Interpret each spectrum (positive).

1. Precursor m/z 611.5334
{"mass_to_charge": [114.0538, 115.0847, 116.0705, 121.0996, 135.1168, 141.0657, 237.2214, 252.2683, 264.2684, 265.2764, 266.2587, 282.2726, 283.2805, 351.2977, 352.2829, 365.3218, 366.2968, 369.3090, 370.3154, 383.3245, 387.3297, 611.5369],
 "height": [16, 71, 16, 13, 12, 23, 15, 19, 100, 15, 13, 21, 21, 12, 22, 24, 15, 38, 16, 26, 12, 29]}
Ion formula probably C36H71N2O5+. This scan alone may not settle the call. It comes off at 463 s.

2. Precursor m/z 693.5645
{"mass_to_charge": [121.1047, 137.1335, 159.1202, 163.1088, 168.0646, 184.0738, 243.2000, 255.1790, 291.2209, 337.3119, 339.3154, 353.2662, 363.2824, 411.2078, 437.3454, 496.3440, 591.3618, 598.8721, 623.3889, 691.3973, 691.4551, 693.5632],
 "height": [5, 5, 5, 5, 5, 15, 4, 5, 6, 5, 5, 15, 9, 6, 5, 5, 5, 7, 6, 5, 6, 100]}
Small ions: 168.0646 C8H10NO3+. It comes off at 432 s.

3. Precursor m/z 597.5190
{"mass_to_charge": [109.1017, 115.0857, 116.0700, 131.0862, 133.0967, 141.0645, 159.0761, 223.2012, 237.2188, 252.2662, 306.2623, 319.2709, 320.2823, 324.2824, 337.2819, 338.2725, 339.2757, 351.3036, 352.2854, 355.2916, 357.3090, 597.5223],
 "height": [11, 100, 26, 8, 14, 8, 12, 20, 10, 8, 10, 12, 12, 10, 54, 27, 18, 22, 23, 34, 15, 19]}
Likely NAOrn 14:0/16:0, CCCCCCCCCCCCCC(=O)OC(CCCCCCCC)CCCCCCC(=O)NC(CCCN)C(=O)O or a close isomer (C35H68N2O5, [M+H]+). It comes off at 406 s.

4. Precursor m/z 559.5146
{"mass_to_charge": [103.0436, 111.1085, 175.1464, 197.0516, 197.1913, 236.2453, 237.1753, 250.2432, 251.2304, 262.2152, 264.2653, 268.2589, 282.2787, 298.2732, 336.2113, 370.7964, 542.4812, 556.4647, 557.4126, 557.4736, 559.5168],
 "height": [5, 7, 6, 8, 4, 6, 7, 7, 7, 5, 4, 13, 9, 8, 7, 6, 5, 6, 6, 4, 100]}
Ion formula probably C34H68N2NaO2+. Another ion of the same compound would help confirm this. It comes off at 451 s.

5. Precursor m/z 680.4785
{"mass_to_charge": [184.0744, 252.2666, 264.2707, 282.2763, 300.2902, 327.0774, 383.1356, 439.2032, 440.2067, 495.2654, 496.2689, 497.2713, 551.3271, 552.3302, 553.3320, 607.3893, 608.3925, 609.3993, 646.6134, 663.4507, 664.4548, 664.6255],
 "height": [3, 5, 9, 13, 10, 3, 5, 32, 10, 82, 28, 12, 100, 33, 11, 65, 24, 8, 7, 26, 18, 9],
 "ion": ["", "C17H34N+", "", "", "", "", "", "", "", "C30H40O4P+ loss of C12H27N", "", "", "C34H48O4P+ loss of C8H19N", "", "", "C38H56O4P+ loss of C4H11N", "", "", "", "C42H64O4P+ loss of NH3", "", ""]}
Likely Tris(2,4-di-tert-butylphenyl)phosphate, CC(C)(C)c1ccc(OP(=O)(Oc2ccc(C(C)(C)C)cc2C(C)(C)C)Oc2ccc(C(C)(C)C)cc2C(C)(C)C)c(C(C)(C)C)c1 (C42H63O4P, [M+NH4]+). (p = 0.79). It comes off at 407 s.
Ranked candidates for C42H63O4P [M+NH4]+: Tris(2,4-di-tert-butylphenyl)phosphate, CC(C)(C)c1ccc(OP(=O)(Oc2ccc(C(C)(C)C)cc2C(C)(C)C)Oc2ccc(C(C)(C)C)cc2C(C)(C)C)c(C(C)(C)C)c1 (79%) | something else (21%)

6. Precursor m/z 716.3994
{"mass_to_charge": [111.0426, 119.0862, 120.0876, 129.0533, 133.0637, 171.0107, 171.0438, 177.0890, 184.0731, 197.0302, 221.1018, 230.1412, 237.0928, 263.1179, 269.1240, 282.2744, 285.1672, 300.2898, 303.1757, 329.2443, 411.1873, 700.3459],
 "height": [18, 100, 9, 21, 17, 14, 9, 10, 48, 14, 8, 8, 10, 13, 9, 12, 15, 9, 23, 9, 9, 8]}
Unknown. It comes off at 410 s.

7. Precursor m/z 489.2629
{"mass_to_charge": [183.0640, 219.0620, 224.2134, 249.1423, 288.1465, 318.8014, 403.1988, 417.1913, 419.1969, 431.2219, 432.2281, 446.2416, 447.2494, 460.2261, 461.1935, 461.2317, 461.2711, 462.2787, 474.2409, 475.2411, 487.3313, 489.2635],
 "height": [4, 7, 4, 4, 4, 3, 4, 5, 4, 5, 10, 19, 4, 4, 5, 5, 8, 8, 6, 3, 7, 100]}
Ion formula probably C32H33N4O+. This scan alone may not settle the call. It comes off at 441 s.

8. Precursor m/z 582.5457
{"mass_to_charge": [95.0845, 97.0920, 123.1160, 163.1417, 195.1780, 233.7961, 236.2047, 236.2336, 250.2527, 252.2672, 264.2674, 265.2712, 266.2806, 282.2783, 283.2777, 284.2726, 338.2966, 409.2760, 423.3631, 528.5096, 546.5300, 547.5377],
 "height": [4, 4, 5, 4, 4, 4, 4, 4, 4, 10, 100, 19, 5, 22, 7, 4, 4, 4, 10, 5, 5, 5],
 "ion": ["", "", "C9H15+", "", "", "", "", "", "", "C17H34N+", "C18H34N+", "", "", "C18H36NO+", "", "", "", "", "", "C36H66NO+ loss of 3 H2O", "", ""]}
Likely the lipid Cer 36:1;O3 (C36H71NO4, [M+H]+). (p = 0.76). It comes off at 445 s.

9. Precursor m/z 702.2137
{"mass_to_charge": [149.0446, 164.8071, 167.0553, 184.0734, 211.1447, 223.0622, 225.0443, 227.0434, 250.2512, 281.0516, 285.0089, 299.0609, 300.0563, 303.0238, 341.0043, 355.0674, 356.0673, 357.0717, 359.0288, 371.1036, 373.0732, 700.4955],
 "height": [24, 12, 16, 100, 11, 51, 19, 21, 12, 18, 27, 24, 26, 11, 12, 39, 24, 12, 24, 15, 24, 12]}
Small ions: 167.0553 C6H7N4O2+. It comes off at 424 s.

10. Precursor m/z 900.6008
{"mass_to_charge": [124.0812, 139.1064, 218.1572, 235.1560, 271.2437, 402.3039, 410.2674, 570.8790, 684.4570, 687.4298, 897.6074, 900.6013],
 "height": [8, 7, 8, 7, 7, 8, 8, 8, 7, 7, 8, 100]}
Composition C46H87NNaO14+; not identified further. Another ion of the same compound would help confirm this. It comes off at 427 s.

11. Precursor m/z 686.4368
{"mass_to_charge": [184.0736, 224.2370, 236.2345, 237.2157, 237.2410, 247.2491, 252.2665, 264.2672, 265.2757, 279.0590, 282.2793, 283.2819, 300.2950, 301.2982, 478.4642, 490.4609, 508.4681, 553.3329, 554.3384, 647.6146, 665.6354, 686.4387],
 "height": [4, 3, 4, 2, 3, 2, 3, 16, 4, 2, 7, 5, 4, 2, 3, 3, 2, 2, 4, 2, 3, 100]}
Ion formula probably C36H65NO9P+. This scan alone may not settle the call. It comes off at 411 s.

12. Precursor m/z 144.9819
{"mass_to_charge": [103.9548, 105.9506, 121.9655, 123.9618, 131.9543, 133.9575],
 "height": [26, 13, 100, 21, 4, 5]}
Reads as inorganic or metal-containing ion. (p = 0.80). It comes off at 449 s.

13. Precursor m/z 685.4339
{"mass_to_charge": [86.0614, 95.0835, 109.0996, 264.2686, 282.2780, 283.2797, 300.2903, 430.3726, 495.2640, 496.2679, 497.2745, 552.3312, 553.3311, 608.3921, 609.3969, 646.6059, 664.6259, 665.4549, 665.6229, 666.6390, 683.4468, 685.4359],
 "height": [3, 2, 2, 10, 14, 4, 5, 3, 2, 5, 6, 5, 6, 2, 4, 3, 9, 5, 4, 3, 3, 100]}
Ion formula probably C42H63NaO4P+. Another ion of the same compound would help confirm this. It comes off at 407 s.

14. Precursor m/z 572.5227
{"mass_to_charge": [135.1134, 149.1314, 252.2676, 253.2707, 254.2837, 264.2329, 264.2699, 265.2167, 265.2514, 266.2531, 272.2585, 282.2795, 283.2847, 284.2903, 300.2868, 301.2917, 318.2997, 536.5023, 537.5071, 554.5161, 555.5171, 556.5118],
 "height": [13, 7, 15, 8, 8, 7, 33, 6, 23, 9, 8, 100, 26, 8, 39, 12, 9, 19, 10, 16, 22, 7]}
Composition C34H70NO5+; not identified further. It comes off at 468 s.

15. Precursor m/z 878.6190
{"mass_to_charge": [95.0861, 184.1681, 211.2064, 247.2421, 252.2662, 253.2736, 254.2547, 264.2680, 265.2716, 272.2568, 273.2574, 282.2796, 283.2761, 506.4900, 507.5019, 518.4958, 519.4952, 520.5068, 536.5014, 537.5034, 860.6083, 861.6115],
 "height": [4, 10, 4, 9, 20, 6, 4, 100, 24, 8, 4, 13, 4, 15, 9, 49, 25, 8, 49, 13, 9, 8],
 "ion": ["", "C11H22NO+", "", "", "", "", "", "C18H34N+", "", "C16H34NO2+", "", "", "", "C33H64NO2+", "", "", "", "C34H66NO2+", "C34H66NO3+", "", "C46H86NO13+ loss of H2O", ""]}
Tentatively the lipid Hex2Cer 34:1;O3 (C46H87NO14, [M+H]+). (p = 0.86). It comes off at 427 s.

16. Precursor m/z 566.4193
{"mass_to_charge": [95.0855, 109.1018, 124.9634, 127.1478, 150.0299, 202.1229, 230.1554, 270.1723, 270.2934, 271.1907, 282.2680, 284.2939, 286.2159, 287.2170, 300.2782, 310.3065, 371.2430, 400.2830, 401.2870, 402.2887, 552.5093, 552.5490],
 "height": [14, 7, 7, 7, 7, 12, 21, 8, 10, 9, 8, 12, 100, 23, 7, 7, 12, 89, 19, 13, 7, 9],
 "ion": ["C7H11+", "", "", "C9H19+", "", "", "", "", "", "", "", "C18H38NO+", "C19H28NO+", "", "", "", "C23H33NO3+•", "C25H38NO3+ loss of C11H18O", "", "", "", ""]}
Ion formula probably C36H56NO4+. (p = 0.53). It comes off at 419 s.

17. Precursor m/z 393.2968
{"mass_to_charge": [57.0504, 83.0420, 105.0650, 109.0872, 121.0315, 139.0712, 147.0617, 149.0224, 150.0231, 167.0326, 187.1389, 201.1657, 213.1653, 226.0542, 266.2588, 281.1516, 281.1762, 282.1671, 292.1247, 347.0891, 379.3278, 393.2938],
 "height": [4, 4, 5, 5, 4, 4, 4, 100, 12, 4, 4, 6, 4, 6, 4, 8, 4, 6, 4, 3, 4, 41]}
Composition C22H42NaO4+; not identified further. This scan alone may not settle the call. It comes off at 410 s.

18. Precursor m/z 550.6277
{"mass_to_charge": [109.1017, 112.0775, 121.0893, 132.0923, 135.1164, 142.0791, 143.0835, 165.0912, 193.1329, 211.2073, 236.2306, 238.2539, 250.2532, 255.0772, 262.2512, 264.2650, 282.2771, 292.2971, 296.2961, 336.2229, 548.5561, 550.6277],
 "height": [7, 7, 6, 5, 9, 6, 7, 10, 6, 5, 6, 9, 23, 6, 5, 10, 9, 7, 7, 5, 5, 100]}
Ion formula probably C38H80N+. It comes off at 465 s.

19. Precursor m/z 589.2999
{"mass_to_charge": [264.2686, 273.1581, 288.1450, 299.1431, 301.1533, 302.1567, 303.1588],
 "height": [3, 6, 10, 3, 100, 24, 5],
 "ion": ["", "C16H21N2O2+", "C16H20N2O3+•", "", "C17H21N2O3+", "", ""]}
Tentatively CCC1=C(C)C(=O)NC1=Cc1[nH]c(Cc2[nH]c(CC3=NC(=O)C(C)=C3CC)c(CCC(=O)O)c2C)c(C)c1CCC(=O)O or a related isomer (C33H40N4O6, [M+H]+). (p = 0.50). It comes off at 408 s.
Ranked candidates for C33H40N4O6 [M+H]+: CCC1=C(C)C(=Cc2[nH]c(Cc3[nH]c(C=C4NC(=O)C(CC)=C4C)c(C)c3CCC(=O)O)c(CCC(=O)O)c2C)NC1=O (25%) | CCC1=C(C)C(=Cc2[nH]c(Cc3[nH]c(C=C4NC(=O)C(C)=C4CC)c(C)c3CCC(=O)O)c(CCC(=O)O)c2C)NC1=O (20%) | CCC1=C(C)C(=O)N=C1Cc1[nH]c(Cc2[nH]c(CC3=NC(=O)C(C)=C3CC)c(C)c2CCC(=O)O)c(CCC(=O)O)c1C (6%) | CCC1=C(C)C(=O)NC1=Cc1[nH]c(Cc2[nH]c(CC3=NC(=O)C(C)=C3CC)c(CCC(=O)O)c2C)c(C)c1CCC(=O)O (4%) | something else (45%)

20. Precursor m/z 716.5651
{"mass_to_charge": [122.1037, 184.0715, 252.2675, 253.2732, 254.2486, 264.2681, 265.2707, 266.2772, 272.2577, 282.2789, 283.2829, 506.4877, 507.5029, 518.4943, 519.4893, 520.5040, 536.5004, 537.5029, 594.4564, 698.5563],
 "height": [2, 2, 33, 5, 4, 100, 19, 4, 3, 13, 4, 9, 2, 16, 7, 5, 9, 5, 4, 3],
 "ion": ["", "", "C17H34N+", "", "", "C18H34N+", "", "", "", "C18H36NO+", "", "", "", "", "C38H63+ loss of C2H15NO9", "", "C34H66NO3+ loss of C6H12O6", "", "", ""]}
Likely the lipid HexCer 34:1;O3 (C40H77NO9, [M+H]+). (p = 0.70). It comes off at 447 s.

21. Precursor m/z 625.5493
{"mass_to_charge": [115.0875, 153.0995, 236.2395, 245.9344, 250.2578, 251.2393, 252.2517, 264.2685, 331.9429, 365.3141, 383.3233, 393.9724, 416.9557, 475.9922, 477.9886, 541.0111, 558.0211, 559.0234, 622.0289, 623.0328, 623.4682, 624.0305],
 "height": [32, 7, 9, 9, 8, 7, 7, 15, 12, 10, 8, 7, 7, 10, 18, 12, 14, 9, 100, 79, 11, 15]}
Ion formula probably C37H73N2O5+. This scan alone may not settle the call. Some main peaks are unassigned, so the spectrum may be mixed. It comes off at 435 s.

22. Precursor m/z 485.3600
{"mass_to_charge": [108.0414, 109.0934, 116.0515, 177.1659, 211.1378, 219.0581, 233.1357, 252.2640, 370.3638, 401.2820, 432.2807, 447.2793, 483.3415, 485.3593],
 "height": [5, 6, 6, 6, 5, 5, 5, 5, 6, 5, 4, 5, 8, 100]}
Composition C29H50NaO4+; not identified further. Another ion of the same compound would help confirm this. It comes off at 420 s.

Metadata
Sample origin: Mus musculus
Mass spectrometer: impact
Study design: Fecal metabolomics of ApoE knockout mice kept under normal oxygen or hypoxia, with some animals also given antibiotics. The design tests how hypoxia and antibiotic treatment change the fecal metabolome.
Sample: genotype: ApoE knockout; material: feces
Project: ApoE-Knockout Mice Hypoxia Antibiotics
Accession: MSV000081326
